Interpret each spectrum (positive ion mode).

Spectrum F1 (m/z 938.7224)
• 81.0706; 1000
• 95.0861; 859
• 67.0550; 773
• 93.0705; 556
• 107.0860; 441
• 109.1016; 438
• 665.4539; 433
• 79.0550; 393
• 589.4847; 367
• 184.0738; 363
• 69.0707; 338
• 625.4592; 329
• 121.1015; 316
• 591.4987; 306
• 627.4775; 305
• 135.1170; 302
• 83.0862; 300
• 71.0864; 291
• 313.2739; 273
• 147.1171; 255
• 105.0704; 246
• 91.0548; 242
Small ions: 95.0861 C7H11+, 81.0706 C6H9+, 67.0550 C5H7+. Eluted at 10.9 min.

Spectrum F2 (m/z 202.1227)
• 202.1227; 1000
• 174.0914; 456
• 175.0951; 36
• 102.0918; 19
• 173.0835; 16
Fragment formulas: 174.0914 C11H12NO+, 102.0918 C5H12NO+. [M+H]+ of C13H15NO; best candidate, uncertain: 6-ethoxy-2,4-dimethylquinoline, CCOc1ccc2nc(C)cc(C)c2c1. Estimated probability 0.66. Eluted at 10.9 min.
Chance of each structure for C13H15NO [M+H]+: 6-ethoxy-2,4-dimethylquinoline, CCOc1ccc2nc(C)cc(C)c2c1 66%; none of these 34%

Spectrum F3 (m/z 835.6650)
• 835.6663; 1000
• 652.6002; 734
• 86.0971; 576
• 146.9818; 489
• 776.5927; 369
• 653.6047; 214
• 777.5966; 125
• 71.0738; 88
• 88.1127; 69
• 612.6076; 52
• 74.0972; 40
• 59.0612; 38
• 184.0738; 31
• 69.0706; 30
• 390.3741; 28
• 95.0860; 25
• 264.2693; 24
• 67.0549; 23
Main product ions: 776.5927 C44H84NNaO6P+, 146.9818 C2H5NaO4P+, 88.1127 C5H14N+, 86.0971 C5H12N+. Likely the lipid SM 42:2;O2 (C47H93N2O6P, [M+Na]+). Estimated probability 0.90. Eluted at 10.9 min.

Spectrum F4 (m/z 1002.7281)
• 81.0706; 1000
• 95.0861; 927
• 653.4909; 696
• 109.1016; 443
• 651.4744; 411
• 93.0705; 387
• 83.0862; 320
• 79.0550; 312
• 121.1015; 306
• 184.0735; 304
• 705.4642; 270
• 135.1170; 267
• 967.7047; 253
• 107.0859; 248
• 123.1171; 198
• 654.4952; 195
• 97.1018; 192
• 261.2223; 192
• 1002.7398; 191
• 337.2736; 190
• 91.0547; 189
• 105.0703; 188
Small ions: 109.1016 C8H13+, 95.0861 C7H11+, 81.0706 C6H9+. Eluted at 10.9 min.

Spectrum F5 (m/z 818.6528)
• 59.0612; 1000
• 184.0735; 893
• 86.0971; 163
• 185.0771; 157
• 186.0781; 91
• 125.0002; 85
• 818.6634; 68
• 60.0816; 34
Tentative composition C46H91NO8P+. What was isolated is the M+2 isotope of that ion. Eluted at 10.9 min.

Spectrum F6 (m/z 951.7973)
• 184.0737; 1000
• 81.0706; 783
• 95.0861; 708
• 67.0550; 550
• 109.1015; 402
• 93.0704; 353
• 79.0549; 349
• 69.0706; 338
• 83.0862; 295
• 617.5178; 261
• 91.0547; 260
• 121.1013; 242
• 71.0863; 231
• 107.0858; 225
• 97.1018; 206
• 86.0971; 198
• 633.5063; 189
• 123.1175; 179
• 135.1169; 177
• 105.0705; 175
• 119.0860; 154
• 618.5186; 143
Small ions: 95.0861 C7H11+, 81.0706 C6H9+, 67.0550 C5H7+. Eluted at 10.9 min.

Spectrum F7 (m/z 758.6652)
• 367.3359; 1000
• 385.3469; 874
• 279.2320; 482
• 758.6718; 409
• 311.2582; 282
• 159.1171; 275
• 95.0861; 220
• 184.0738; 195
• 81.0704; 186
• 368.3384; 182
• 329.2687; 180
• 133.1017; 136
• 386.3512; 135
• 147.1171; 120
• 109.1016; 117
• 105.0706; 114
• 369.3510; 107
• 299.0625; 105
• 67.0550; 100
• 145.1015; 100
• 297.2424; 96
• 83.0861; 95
Small ions: 159.1171 C12H15+, 95.0861 C7H11+, 81.0704 C6H9+. Eluted at 10.9 min.

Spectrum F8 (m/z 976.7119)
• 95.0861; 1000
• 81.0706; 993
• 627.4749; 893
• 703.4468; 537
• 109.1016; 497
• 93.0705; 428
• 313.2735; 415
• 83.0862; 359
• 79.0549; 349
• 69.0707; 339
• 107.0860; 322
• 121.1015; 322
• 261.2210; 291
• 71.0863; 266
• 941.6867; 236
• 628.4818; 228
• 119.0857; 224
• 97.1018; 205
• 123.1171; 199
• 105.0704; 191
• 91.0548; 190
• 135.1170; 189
Small ions: 109.1016 C8H13+, 95.0861 C7H11+, 81.0706 C6H9+. Eluted at 10.9 min.

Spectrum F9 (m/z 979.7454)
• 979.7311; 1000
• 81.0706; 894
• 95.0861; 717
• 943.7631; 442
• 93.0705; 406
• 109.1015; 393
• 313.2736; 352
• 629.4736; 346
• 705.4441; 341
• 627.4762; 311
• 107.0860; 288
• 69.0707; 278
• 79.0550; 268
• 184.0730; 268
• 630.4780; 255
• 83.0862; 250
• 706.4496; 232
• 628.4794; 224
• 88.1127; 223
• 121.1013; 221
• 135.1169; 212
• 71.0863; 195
Small ions: 95.0861 C7H11+, 93.0705 C7H9+, 81.0706 C6H9+. Eluted at 10.9 min.

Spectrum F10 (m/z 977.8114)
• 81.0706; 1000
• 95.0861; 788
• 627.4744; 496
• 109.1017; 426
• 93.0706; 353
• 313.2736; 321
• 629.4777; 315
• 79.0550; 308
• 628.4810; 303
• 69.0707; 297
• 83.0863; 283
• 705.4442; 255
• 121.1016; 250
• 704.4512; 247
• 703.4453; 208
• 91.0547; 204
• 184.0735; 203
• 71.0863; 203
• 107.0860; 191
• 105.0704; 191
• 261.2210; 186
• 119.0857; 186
Small ions: 109.1017 C8H13+, 95.0861 C7H11+, 81.0706 C6H9+. Eluted at 10.9 min.

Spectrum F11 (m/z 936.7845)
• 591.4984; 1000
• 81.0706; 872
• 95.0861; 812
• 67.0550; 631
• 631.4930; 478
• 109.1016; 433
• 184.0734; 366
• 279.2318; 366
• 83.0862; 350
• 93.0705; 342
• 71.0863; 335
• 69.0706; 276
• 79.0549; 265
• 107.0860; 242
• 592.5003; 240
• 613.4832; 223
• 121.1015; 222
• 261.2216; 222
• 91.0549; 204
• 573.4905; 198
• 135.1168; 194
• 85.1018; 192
Small ions: 95.0861 C7H11+, 81.0706 C6H9+, 67.0550 C5H7+. Eluted at 10.9 min.

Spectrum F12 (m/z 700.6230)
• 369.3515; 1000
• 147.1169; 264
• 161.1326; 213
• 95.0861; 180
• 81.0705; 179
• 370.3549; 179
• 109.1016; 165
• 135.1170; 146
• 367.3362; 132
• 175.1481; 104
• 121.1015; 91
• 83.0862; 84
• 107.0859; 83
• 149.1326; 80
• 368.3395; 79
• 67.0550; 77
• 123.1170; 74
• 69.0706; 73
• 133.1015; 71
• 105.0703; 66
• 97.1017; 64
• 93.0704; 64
C45H82NO4+; most likely C45H78O4 as [M+NH4]+. No structure assigned. Estimated probability 0.80. Eluted at 10.9 min.

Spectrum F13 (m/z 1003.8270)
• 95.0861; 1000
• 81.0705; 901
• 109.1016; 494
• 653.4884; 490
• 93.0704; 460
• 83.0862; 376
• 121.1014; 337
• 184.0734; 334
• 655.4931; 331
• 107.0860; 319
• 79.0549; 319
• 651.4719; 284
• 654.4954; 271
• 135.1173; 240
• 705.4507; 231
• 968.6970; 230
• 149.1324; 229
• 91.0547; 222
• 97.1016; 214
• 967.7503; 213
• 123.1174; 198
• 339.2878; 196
Small ions: 109.1016 C8H13+, 95.0861 C7H11+, 81.0705 C6H9+. Eluted at 10.9 min.

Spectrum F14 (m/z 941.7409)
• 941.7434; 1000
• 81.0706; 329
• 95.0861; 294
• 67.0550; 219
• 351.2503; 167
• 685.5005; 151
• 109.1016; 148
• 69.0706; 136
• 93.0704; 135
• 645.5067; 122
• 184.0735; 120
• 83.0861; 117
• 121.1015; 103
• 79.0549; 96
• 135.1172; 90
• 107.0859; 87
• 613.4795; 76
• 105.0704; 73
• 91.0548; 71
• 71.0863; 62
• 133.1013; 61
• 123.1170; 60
Small ions: 95.0861 C7H11+, 81.0706 C6H9+, 67.0550 C5H7+. Eluted at 11.0 min.

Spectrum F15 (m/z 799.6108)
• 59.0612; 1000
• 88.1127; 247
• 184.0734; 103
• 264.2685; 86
Small ions: 88.1127 C5H14N+, 59.0612 C2H7N2+. Eluted at 11.0 min.

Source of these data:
Species: Homo sapiens
Sample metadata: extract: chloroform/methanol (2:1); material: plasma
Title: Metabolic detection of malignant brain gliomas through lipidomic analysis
Tags: Malignant brain gliomas, Lipidomics
